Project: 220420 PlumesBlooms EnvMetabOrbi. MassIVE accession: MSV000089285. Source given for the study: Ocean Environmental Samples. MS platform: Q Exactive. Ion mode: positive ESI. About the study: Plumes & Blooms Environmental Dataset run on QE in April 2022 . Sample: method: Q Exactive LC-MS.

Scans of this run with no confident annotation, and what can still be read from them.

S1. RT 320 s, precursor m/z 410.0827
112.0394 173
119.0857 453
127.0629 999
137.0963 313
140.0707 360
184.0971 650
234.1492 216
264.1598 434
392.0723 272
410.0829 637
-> Precursor loses H2O to 392.0723. Fragments with one fitting formula: 140.0707 C7H10NO2+, 137.0963 C9H13O+, 119.0857 C9H11+, 112.0394 C5H6NO2+. Ranked ion formulas (unconfirmed): C19H21ClNO5S+, score 0.46. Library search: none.

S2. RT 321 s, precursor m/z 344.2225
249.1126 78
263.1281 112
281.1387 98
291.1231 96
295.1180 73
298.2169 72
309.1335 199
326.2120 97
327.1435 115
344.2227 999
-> Ion C21H30NO3+, likely [M+H]+ of C21H29NO3; structure open.

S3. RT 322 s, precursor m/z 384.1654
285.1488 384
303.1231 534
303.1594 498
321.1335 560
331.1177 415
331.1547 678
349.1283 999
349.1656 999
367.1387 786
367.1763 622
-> Ion C18H26NO8+, likely [M+NH4]+ of C18H22O8; structure open.
Peaks: 303.1231 C17H19O5+; 321.1335 C17H21O6+; 331.1177 C18H19O6+; 349.1283 C18H21O7+; 367.1387 C18H23O8+

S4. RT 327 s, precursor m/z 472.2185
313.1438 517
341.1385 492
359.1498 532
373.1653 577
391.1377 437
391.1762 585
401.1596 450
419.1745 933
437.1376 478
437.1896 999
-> Ion C22H34NO10+, likely [M+NH4]+ of C22H30O10; structure open.

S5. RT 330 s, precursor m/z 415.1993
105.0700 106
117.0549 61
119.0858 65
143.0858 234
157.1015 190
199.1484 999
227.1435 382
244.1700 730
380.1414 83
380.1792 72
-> Fragments with one fitting formula: 157.1015 C12H13+, 143.0858 C11H11+, 119.0858 C9H11+, 117.0549 C5H9O3+, 105.0700 C8H9+. Ranked ion formulas (unconfirmed): C19H32N2O6P+, score 0.11. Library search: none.

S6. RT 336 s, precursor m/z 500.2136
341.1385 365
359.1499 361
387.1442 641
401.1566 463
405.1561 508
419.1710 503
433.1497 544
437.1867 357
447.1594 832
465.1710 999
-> The ion is C23H34NO11+.
Peaks: 341.1385 C20H21O5+; 359.1499 C20H23O6+; 387.1442 C21H23O7+; 405.1561 C21H25O8+; 419.1710 C22H27O8+; 433.1497 C22H25O9+

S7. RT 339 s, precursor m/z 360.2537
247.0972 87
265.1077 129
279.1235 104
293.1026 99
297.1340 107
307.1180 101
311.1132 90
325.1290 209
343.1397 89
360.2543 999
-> Ion formula probably C22H34NO3+.

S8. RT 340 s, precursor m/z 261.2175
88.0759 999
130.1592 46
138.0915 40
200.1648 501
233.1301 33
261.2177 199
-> Ion formula probably C13H29N2O3+.
Peaks: 88.0759 C4H10NO+; 130.1592 C8H20N+; 200.1648 C11H22NO2+; 261.2177 C13H29N2O3+ (precursor)
